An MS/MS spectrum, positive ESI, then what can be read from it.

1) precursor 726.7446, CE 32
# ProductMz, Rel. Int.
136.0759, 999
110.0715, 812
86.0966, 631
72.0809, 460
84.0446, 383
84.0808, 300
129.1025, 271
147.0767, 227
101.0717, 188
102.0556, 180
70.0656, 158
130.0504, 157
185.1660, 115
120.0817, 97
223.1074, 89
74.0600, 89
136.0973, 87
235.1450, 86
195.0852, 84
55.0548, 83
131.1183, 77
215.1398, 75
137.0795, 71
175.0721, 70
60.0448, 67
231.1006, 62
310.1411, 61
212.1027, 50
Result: Fragments with one fitting formula: 147.0767 C5H11N2O3+, 136.0973 C5H14NO3+, 136.0759 C8H10NO+, 131.1183 C6H15N2O+, 130.0504 C5H8NO3+, 129.1025 C6H13N2O+, 110.0715 C5H8N3+, 102.0556 C4H8NO2+, 86.0966 C5H12N+, 84.0808 C5H10N+, 84.0446 C4H6NO+, 74.0600 C3H8NO+, 72.0809 C4H10N+, 70.0656 C4H8N+, 60.0448 C2H6NO+, 55.0548 C4H7+. Formula: undetermined. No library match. The spectrum may be mixed. Eluted at 6.8 min.

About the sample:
Instrument: Thermo Q Exactive HF-X Orbitrap
Preparation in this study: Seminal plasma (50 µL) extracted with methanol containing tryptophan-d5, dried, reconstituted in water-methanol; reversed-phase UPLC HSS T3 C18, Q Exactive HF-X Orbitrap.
Run type: pooled QC
Sample: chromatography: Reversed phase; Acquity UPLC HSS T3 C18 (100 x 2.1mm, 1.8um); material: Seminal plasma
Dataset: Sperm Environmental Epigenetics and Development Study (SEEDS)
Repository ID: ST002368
